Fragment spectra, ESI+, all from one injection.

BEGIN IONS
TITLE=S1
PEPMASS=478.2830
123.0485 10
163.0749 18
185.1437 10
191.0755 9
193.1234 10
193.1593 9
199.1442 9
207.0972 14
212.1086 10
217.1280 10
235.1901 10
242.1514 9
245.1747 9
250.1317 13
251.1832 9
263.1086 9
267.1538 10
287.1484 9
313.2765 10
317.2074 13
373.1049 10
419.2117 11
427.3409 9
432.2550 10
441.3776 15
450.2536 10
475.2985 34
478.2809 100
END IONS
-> Mass differences fit C2H4 to 450.2536. No formula scored well. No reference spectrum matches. RT 340 s.

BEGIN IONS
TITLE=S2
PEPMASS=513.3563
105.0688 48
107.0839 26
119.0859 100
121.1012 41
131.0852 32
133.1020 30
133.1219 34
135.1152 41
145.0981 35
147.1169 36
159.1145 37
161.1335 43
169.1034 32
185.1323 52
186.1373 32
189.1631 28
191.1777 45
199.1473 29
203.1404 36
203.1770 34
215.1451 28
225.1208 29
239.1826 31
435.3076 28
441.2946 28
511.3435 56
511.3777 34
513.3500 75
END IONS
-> Mass differences fit C6H6 to 435.3076. Small ions: 147.1169 C11H15+, 133.1219 C7H17O2+, 133.1020 C10H13+, 131.0852 C10H11+, 121.1012 C9H13+, 119.0859 C9H11+. No formula scored well. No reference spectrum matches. RT 389 s.

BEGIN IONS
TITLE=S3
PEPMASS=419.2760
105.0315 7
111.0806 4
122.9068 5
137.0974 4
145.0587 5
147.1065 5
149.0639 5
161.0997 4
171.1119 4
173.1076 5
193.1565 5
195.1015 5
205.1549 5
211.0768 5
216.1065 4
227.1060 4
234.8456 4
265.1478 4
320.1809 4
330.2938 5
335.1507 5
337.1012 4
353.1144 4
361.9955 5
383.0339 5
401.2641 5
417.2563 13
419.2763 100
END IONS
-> Best ion formula, uncertain: C25H39O5+. A better scan would help confirm this. RT 319 s.

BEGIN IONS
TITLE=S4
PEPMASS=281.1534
103.0528 22
107.0501 47 C7H7O+
115.0543 44 C9H7+
118.0707 10
128.0606 25
129.0699 28 C10H9+
130.0758 9
131.0498 10 C9H7O+
131.0840 16
141.0716 14
147.0815 9
152.0635 10
153.0731 18
165.0674 14
166.0741 12
178.0736 12
181.0664 11
182.0731 11 C13H10O+•
194.0736 12 C14H10O+•
195.0797 13 C14H11O+
197.0631 10
199.0766 24
207.0786 12
211.0750 100 C14H11O2+
212.0819 9
213.0920 10 C14H13O2+
225.0896 25 C15H13O2+
239.1050 13 C16H15O2+
END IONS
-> Best ion formula, uncertain: C19H21O2+. A better scan would help confirm this. RT 335 s.
Possible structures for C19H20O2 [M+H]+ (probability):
4-O-Methylhonokiol, C=CCc1ccc(O)c(-c2ccc(OC)c(CC=C)c2)c1: 26%
2-(4-methoxy-3-prop-2-enylphenyl)-6-prop-2-enylphenol, C=CCc1cc(-c2cccc(CC=C)c2O)ccc1OC: 4%
4-(4-methoxyphenyl)-2,6-bis(prop-2-enyl)phenol, C=CCc1cc(-c2ccc(OC)cc2)cc(CC=C)c1O: 3%
something else: 67%

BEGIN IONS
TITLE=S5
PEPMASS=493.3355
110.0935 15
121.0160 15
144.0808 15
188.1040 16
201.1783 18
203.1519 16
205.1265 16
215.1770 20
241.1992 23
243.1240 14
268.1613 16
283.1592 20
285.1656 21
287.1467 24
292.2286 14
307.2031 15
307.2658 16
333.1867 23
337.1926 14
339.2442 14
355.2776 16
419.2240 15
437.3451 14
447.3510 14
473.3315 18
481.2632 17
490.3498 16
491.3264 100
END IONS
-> Small ions: 144.0808 C10H10N+. No formula scored well. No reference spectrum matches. RT 398 s.

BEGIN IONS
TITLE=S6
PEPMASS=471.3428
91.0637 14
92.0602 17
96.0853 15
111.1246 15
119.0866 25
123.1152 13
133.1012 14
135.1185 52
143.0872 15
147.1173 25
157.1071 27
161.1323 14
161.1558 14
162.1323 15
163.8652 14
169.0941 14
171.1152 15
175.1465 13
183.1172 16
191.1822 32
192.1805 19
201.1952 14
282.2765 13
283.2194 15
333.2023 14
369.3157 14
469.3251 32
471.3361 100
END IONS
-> Small ions: 161.1323 C12H17+, 147.1173 C11H15+, 133.1012 C10H13+. No formula scored well. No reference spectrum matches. RT 412 s.

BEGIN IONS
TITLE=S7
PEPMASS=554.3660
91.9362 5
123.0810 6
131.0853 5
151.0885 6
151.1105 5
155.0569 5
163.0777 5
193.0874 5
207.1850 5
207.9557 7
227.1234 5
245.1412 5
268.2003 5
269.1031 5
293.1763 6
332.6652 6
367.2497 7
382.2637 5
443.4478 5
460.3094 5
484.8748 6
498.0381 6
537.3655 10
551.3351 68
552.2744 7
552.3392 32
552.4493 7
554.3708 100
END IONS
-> Small ions: 131.0853 C10H11+, 123.0810 C8H11O+. No formula scored well. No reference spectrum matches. RT 391 s.

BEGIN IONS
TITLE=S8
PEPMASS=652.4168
107.0814 10
109.1047 9
124.9994 12 C2H6O4P+
130.1286 6
137.0578 6
151.1072 9
153.1463 6
161.1351 9
163.0110 11
184.0737 100 C5H15NO4P+
185.0751 13
186.0757 6
187.1106 10 C13H15O+
211.0948 9
229.0853 7 C14H13O3+
267.1333 7
277.2111 7
338.9037 6
365.1363 9 C15H26O8P+
366.1376 13
465.3010 9
515.2164 6
555.2421 8
573.2672 9
649.4391 20
650.4323 9
650.5517 6
652.4106 10 precursor
END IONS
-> Best ion formula, uncertain: C32H63NO10P+. Class: Glycerophospholipids. RT 360 s.

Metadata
Organism listed for the study: Homo sapiens
MS platform: maXis
Study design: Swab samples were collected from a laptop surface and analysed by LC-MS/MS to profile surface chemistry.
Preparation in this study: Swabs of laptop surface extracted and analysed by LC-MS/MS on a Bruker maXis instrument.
Material: laptop surface swab
Setting: laptop surface
Title: laptop v3
Tags: Laptop
Accession: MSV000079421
